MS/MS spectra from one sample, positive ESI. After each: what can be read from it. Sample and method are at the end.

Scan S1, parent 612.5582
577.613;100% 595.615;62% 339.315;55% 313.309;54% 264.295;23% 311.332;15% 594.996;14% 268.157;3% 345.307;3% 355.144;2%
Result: Ion formula probably C37H74NO5+. Some main peaks are unassigned, so the spectrum may be mixed. RT 1416 s.

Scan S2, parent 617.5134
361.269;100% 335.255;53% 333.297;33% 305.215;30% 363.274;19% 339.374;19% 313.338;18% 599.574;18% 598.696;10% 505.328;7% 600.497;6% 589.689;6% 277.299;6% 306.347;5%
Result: Ion formula probably C37H70NaO5+. This ion alone may not settle the call. RT 1416 s.

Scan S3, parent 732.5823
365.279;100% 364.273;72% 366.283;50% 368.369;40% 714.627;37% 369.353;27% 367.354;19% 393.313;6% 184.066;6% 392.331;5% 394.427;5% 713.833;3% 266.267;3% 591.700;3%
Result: Ion formula probably C41H81NO7P+. What was isolated is the M+2 isotope of that ion. RT 1386 s.

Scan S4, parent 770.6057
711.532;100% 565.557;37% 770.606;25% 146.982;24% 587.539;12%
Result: Ion C42H86NNaO7P+, likely [M+Na]+ of C42H86NO7P; structure open. Likely class: Glycerophospholipids. RT 1378 s.
Peaks: m/z 770.606 precursor | m/z 711.532 C39H77NaO7P+ | m/z 587.539 C37H72NaO3+ | m/z 565.557 C37H73O3+ | m/z 146.982 C2H5NaO4P+

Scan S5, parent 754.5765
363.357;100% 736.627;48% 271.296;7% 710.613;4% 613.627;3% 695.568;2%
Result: Ion formula C43H81NO7P+; adduct and structure open. A better scan would help confirm this. Some main peaks are unassigned, so the spectrum may be mixed. RT 1377 s.

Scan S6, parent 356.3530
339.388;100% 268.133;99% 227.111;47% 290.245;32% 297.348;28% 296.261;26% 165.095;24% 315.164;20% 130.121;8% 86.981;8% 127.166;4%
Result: Ion formula probably C22H46NO2+. Some main peaks are unassigned, so the spectrum may be mixed. RT 1381 s.

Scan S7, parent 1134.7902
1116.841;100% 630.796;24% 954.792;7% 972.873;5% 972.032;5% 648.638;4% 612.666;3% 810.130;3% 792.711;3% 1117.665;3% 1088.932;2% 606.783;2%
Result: Ion formula probably C60H112NO18+. A better scan would help confirm this. Some main peaks are unassigned, so the spectrum may be mixed. RT 1374 s.

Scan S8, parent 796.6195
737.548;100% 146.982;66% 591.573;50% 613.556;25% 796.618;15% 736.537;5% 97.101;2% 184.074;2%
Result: Ion formula probably C44H88NNaO7P+. Likely class: Glycerophospholipids. RT 1380 s.
Peaks: m/z 796.618 precursor | m/z 737.548 C41H79NaO7P+ | m/z 591.573 C39H75O3+ | m/z 146.982 C2H5NaO4P+

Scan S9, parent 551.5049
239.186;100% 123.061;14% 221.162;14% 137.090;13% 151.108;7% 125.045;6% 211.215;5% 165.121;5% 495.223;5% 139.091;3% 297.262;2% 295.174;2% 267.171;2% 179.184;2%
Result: Ion formula C35H67O4+; adduct and structure open. A better scan would help confirm this. Some main peaks are unassigned, so the spectrum may be mixed. RT 1403 s.

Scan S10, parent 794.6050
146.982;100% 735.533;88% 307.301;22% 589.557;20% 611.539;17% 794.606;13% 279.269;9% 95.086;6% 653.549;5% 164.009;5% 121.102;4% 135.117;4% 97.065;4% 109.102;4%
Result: Tentatively the lipid PC O-36:2 (C44H86NO7P, [M+Na]+). RT 1374 s.
Peaks: m/z 794.606 precursor | m/z 735.533 C41H77NaO7P+ | m/z 589.557 C39H73O3+ | m/z 307.301 C21H39O+ | m/z 279.269 C19H35O+ | m/z 164.009 C2H8NNaO4P+ | m/z 146.982 C2H5NaO4P+ | m/z 135.117 C10H15+ | m/z 121.102 C9H13+ | m/z 109.102 C8H13+ | m/z 97.065 C6H9O+ | m/z 95.086 C7H11+

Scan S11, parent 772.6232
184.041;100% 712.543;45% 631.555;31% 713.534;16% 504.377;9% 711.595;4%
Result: Tentatively the lipid PC O-36:2 (C44H86NO7P, [M+H]+). RT 1378 s.
Peaks: m/z 712.543 C41H77O7P+• | m/z 631.555 C40H73NO4+• | m/z 184.041 C11H6NO2+

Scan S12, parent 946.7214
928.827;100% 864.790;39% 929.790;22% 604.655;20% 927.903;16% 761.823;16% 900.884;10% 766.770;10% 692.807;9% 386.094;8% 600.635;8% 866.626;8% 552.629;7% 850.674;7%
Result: Ion formula probably C52H100NO13+. A better scan would help confirm this. RT 1397 s.

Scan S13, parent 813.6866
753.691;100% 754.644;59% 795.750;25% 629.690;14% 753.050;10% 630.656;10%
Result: Ion formula probably C47H94N2O6P+. A better scan would help confirm this. RT 1400 s.

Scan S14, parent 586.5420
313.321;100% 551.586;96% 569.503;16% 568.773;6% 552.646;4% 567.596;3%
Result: Ion formula C35H72NO5+; adduct and structure open. A better scan would help confirm this. Some main peaks are unassigned, so the spectrum may be mixed. RT 1404 s.

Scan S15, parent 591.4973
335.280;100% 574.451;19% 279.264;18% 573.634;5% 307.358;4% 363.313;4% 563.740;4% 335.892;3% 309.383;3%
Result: Ion formula probably C35H68NaO5+. RT 1404 s.
Peaks: m/z 363.313 C20H43O5+ | m/z 335.280 C18H39O5+

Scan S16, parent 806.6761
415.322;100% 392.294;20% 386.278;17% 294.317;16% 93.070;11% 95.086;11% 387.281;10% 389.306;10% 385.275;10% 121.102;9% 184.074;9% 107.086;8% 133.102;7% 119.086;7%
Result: Low-mass fragments fit 133.102 C10H13+, 121.102 C9H13+, 119.086 C9H11+, 107.086 C8H11+, 95.086 C7H11+, 93.070 C7H9+. No formula scored well. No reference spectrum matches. RT 1380 s.

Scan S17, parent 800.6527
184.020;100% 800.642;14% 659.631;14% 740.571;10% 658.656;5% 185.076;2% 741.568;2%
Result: Ion formula probably C46H91NO7P+. A better scan would help confirm this. Some main peaks are unassigned, so the spectrum may be mixed. RT 1392 s.

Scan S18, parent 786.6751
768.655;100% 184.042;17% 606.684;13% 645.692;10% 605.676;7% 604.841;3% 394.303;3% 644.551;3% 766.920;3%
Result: Ion formula probably C46H90NO8+. What was isolated is the M+2 isotope of that ion. RT 1425 s.

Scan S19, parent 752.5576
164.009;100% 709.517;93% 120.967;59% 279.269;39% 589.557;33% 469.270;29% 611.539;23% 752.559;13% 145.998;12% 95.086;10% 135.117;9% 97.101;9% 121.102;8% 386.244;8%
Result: Ion formula probably C41H80NNaO7P+. A better scan would help confirm this. RT 1387 s.
Peaks: m/z 752.559 precursor | m/z 709.517 C39H75NaO7P+ | m/z 611.539 C39H72NaO3+ | m/z 589.557 C39H73O3+ | m/z 469.270 C23H43NaO6P+ | m/z 386.244 C18H38NNaO4P+ | m/z 279.269 C19H35O+ | m/z 164.009 C2H8NNaO4P+ | m/z 145.998 C2H6NNaO3P+ | m/z 135.117 C10H15+ | m/z 121.102 C9H13+ | m/z 97.101 C7H13+ | m/z 95.086 C7H11+

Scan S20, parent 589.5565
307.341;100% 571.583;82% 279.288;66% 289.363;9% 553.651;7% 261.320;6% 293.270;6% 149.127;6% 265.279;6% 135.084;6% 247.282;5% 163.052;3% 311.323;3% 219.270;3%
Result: Ion formula probably C39H73O3+. A better scan would help confirm this. Some main peaks are unassigned, so the spectrum may be mixed. RT 1390 s.

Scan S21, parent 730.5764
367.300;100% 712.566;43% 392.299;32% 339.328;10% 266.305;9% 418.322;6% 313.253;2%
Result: Ion formula probably C41H81NO7P+. RT 1383 s.
Peaks: m/z 712.566 C41H79NO6P+ | m/z 367.300 C26H39O+ | m/z 339.328 C22H43O2+

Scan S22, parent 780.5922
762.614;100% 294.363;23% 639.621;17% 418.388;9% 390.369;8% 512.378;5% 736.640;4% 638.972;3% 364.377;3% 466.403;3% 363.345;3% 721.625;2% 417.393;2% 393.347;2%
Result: Ion formula probably C45H83NO7P+. Some main peaks are unassigned, so the spectrum may be mixed. RT 1375 s.

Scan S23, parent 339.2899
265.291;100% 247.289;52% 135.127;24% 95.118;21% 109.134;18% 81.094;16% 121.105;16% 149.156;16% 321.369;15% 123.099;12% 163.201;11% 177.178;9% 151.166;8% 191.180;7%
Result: Ion formula C21H39O3+; adduct and structure open. May be an in-source fragment. Some main peaks are unassigned, so the spectrum may be mixed. RT 1409 s.

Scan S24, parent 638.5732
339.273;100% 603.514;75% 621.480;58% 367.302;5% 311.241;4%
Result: Ion formula probably C39H76NO5+. Some main peaks are unassigned, so the spectrum may be mixed. RT 1411 s.

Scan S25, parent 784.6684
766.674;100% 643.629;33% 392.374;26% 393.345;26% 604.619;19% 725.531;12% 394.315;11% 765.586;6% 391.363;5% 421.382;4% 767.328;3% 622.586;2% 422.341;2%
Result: Ion formula probably C46H90NO8+. Some main peaks are unassigned, so the spectrum may be mixed. RT 1421 s.

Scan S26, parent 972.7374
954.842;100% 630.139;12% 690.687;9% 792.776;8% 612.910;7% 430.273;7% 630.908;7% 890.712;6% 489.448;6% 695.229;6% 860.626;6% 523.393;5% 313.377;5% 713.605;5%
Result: Ion formula probably C54H102NO13+. A better scan would help confirm this. RT 1393 s.

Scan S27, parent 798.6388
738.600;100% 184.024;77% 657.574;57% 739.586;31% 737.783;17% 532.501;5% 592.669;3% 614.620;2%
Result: Ion formula probably C46H89NO7P+. A better scan would help confirm this. RT 1377 s.

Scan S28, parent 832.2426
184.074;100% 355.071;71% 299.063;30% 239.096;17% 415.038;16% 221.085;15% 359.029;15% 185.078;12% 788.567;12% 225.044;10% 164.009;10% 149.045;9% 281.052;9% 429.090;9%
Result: Reads as siloxane background ion. RT 1427 s.

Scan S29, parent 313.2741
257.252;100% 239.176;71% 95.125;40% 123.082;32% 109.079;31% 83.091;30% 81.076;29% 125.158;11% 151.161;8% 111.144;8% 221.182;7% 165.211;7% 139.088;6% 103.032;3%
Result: Ion formula probably C19H37O3+. A better scan would help confirm this. Some main peaks are unassigned, so the spectrum may be mixed. RT 1407 s.

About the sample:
Organism or sample type: Homo sapiens
Mass spectrometer: LTQ Orbitrap Velos
Material: cells
Strain: HEK293T
Time: 48 h
Treatment: viral protein N plasmid
Data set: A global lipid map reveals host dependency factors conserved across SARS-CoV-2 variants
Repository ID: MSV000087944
